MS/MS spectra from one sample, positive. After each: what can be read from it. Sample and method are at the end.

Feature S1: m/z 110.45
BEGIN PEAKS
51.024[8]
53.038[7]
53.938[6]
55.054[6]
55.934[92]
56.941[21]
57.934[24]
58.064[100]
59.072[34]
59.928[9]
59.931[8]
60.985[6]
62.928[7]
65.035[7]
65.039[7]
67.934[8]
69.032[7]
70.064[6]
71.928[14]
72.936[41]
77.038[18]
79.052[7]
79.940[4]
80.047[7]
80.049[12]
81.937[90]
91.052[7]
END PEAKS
Unassigned. RT = 12.8 min

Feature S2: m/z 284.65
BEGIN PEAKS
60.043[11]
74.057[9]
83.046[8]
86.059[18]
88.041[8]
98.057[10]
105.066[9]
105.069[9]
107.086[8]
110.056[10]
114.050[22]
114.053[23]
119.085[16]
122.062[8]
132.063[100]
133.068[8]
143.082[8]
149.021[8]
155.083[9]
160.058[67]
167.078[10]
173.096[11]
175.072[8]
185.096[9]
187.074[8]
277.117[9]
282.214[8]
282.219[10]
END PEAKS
No annotation. RT = 12.8 min

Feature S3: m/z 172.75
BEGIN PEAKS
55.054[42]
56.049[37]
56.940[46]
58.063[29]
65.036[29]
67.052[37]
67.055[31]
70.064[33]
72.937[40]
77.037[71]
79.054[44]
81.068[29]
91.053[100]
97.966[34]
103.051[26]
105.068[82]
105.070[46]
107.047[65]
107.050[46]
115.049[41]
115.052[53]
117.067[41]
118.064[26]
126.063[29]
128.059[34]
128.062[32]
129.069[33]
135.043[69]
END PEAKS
No confident match or formula. RT = 12.8 min

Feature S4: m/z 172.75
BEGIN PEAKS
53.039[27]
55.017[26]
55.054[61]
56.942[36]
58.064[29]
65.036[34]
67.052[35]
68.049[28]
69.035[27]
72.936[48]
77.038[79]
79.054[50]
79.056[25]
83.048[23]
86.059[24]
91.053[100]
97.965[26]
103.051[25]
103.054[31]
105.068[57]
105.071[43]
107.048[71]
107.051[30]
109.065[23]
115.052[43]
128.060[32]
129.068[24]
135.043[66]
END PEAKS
No annotation. RT = 12.8 min

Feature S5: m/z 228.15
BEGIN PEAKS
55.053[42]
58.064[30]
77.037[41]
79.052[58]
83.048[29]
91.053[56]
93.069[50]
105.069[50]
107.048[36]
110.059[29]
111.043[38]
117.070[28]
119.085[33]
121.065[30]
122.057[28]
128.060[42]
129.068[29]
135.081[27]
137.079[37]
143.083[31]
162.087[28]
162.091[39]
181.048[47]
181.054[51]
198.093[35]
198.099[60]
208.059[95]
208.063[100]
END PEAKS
Small ions: 117.070 C9H9+. RT = 12.8 min

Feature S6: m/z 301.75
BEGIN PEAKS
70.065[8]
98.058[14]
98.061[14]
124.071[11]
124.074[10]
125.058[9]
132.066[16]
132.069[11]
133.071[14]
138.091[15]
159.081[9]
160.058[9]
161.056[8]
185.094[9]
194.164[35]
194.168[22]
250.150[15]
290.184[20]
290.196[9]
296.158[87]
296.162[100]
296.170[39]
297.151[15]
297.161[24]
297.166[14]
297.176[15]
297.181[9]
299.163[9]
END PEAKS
Small ions: 70.065 C4H8N+. RT = 12.8 min

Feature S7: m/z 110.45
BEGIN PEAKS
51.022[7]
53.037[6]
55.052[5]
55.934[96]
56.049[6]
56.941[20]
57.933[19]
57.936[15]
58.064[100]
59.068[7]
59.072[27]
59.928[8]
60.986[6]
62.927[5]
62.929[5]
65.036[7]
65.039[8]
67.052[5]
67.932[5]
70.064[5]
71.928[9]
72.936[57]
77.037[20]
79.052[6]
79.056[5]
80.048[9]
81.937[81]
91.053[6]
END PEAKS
Unassigned. RT = 12.8 min

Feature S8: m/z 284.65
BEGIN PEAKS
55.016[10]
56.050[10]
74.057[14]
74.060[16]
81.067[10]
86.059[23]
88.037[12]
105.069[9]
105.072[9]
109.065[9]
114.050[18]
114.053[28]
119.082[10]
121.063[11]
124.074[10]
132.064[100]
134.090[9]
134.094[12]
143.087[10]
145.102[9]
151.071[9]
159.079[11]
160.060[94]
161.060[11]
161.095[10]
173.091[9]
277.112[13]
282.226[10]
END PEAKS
Small ions: 74.060 C3H8NO+. RT = 12.7 min

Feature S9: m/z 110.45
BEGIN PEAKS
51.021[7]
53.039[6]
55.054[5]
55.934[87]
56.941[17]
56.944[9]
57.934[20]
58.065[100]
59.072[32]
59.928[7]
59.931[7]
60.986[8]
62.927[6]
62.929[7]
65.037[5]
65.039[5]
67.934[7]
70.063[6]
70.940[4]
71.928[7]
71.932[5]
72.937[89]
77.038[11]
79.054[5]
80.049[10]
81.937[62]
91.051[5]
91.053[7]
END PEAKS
No annotation. RT = 12.8 min

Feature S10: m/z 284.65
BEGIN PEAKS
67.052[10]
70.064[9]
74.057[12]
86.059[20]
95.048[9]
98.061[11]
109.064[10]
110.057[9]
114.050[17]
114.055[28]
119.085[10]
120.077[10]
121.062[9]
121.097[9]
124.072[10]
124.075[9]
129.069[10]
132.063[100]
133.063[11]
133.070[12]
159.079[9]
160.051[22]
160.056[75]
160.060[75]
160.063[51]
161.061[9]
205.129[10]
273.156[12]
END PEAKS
Unassigned. RT = 12.8 min

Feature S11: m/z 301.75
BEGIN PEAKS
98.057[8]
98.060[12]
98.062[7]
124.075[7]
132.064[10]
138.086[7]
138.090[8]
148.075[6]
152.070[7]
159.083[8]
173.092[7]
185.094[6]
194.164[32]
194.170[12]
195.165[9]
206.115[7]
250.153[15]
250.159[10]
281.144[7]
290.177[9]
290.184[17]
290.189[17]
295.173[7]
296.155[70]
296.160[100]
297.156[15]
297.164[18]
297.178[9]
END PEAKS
Unknown. RT = 12.8 min

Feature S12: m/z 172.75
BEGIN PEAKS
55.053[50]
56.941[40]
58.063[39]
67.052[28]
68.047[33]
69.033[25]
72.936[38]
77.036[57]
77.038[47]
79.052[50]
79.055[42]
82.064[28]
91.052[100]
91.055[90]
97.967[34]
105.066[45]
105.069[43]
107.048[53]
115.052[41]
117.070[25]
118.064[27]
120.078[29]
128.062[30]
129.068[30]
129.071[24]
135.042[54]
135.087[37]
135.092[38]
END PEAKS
Unassigned. RT = 12.8 min

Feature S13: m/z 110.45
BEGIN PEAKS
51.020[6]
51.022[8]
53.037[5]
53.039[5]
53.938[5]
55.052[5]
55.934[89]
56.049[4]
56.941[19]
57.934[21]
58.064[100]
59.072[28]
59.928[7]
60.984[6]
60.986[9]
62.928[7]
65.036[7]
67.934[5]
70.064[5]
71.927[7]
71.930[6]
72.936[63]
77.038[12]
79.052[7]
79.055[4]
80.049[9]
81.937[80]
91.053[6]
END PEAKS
Not annotated. RT = 12.8 min

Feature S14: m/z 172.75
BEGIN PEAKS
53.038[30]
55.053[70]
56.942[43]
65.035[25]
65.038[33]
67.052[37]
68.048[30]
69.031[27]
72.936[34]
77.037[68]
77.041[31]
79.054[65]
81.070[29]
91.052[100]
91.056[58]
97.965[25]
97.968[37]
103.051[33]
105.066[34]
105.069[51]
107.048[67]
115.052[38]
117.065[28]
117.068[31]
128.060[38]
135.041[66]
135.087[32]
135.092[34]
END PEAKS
Unknown. RT = 12.8 min

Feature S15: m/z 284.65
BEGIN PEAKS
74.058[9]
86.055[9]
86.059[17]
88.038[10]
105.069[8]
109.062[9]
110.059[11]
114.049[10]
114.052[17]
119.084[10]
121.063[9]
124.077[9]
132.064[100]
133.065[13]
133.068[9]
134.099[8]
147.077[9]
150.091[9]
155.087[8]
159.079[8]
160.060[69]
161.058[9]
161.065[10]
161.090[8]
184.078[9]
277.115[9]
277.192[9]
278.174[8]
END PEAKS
No annotation. RT = 12.8 min

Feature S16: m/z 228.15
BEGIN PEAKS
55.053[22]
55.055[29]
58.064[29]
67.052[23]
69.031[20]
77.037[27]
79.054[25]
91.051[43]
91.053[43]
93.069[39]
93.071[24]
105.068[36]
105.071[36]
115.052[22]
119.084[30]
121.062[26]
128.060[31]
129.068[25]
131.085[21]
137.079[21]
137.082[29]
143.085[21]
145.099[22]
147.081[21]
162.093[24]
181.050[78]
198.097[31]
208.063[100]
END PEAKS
No confident match or formula. RT = 12.8 min

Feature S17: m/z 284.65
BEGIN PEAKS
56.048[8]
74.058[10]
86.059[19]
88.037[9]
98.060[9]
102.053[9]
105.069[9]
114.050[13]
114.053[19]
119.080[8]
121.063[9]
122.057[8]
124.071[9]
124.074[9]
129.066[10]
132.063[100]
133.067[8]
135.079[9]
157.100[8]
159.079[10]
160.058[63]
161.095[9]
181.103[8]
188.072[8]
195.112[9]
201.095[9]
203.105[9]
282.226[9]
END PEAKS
No annotation. RT = 12.8 min

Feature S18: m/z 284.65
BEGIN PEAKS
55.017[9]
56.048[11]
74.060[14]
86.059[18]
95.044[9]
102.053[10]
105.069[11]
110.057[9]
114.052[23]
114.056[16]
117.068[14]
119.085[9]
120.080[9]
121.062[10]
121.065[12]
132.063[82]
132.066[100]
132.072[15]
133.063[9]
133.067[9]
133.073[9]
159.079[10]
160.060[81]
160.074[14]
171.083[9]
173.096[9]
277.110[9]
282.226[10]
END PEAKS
Small ions: 74.060 C3H8NO+. RT = 12.8 min

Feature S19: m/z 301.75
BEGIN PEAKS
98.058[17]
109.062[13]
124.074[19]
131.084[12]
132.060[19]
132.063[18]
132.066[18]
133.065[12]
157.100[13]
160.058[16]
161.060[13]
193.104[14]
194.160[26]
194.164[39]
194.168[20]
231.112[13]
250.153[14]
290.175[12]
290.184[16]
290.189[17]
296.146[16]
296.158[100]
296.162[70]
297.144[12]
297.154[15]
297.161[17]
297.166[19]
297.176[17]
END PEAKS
Unknown. RT = 12.8 min

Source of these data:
Organism listed for the study: Water
Study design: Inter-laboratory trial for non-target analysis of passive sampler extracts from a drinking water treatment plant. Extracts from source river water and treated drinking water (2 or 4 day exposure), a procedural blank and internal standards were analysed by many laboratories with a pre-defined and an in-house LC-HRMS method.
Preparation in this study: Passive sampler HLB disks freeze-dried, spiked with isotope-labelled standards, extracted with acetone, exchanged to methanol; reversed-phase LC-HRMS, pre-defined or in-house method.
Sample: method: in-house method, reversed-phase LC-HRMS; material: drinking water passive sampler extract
Keywords: Network
